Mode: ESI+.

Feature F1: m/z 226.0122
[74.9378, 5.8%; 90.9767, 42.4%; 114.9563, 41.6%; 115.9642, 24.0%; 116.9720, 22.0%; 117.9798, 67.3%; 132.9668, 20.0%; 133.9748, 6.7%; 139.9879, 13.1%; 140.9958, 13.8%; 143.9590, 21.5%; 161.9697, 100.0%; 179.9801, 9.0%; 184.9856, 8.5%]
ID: Reads as inorganic or metal-containing ion. Confidence 0.80. It comes off at 442 s.

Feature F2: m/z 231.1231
[83.0606, 51.9% <C4H7N2+ loss of C8H8N2O>; 87.9771, 13.1%; 104.0083, 14.6%; 107.0605, 18.3% <C6H7N2+ loss of C6H8N2O>; 118.9494, 12.8%; 121.9727, 24.3%; 148.0869, 34.8% <C8H10N3+ loss of C4H5NO>; 149.0705, 20.5% <C8H9N2O+ loss of C4H6N2>; 150.0663, 95.0% <C7H8N3O+ loss of C5H7N>; 162.9978, 24.5%; 165.9626, 26.0%; 189.1140, 15.0% <C10H13N4+ loss of C2H2O>; 190.0968, 20.2% <C10H12N3O+ loss of C2H3N>; 231.1233, 100.0% <C12H15N4O+ (precursor)>]
ID: Tentative composition C12H15N4O+. The call may need more than this one scan. Confidence 0.76. It comes off at 443 s.

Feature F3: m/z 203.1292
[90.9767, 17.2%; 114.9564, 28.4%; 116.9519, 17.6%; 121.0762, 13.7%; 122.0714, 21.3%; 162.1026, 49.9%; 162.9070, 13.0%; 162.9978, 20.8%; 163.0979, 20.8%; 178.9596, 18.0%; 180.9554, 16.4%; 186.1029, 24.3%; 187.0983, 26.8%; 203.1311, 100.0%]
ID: Neutral losses: NH3 to 186.1029. It comes off at 445 s.

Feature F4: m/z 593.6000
[57.0355, 3.0%; 59.9550, 3.4%; 63.9622, 2.7%; 64.9779, 4.2%; 90.9768, 3.7%; 172.9192, 3.4%; 204.1180, 3.4%; 309.3263, 35.4% <C20H41N2+>; 310.3095, 100.0% <C20H40NO+>; 311.3130, 21.4%; 327.3387, 31.0% <C20H43N2O+>; 419.2348, 3.6%; 543.6449, 4.4%]
ID: Likely CCCCCCCCCCCCCCCCCC(=O)NCCNC(=O)CCCCCCCCCCCCCCCCC or a close isomer (C38H76N2O2, [M+H]+). Class: Fatty Acyls. Confidence 0.75. It comes off at 445 s.
Candidates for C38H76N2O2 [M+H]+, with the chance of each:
0.75 CCCCCCCCCCCCCCCCCC(=O)NCCNC(=O)CCCCCCCCCCCCCCCCC
0.25 not listed

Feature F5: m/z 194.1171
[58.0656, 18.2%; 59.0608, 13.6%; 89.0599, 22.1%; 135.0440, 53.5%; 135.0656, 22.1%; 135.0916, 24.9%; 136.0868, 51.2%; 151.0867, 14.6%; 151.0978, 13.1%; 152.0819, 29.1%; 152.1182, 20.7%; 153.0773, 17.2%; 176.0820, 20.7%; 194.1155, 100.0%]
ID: Neutral losses: C3H9N to 135.0440. Small ions: 89.0599 C4H9O2+, 59.0608 C2H7N2+, 58.0656 C3H8N+. It comes off at 448 s.

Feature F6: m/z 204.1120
[64.9778, 8.6%; 90.9765, 20.7%; 116.9519, 18.1%; 121.0759, 17.5% <C7H9N2+ loss of C4H5NO>; 122.0711, 22.4% <C6H8N3+ loss of C5H6O>; 146.0712, 7.8% <C8H8N3+ loss of C3H6O>; 162.1028, 39.4% <C9H12N3+ loss of C2H2O>; 163.0862, 16.2% <C9H11N2O+ loss of C2H3N>; 163.0980, 51.4%; 164.0813, 21.4% <C8H10N3O+ loss of C3H4>; 164.0931, 10.2%; 186.1024, 20.0% <C11H12N3+ loss of H2O>; 187.0988, 27.1%; 204.1131, 100.0% <C11H14N3O+ (precursor)>]
ID: Tentative composition C11H14N3O+. Confidence 0.52. It comes off at 448 s.

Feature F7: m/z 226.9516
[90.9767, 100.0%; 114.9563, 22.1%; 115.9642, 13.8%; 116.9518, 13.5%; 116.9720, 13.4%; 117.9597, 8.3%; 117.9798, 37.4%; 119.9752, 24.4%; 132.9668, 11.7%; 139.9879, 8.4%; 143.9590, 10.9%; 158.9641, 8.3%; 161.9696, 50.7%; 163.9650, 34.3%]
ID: Reads as inorganic or metal-containing ion. Confidence 0.80. It comes off at 450 s.

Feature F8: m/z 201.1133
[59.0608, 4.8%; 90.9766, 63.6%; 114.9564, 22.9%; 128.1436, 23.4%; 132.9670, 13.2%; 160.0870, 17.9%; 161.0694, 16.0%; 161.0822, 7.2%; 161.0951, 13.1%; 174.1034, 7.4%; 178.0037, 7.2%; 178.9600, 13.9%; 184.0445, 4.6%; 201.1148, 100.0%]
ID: Tentative composition C11H13N4+. The call may need more than this one scan. It comes off at 451 s.

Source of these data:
Organism: Mus musculus
Mass spectrometer: Q Exactive
Preparation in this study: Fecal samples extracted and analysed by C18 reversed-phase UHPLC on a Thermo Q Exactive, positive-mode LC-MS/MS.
Latitude and longitude as deposited: 42.06 N, 87.67 W
Strain: C57BL/6N
Method: C18 RP UHPLC, Q Exactive, positive mode
Material: feces
Medium: regular chow diet
Treatment: sleep disruption
Time: before sleep disruption
Study: ONR MouseStudy
Keywords: Sleep Disruption
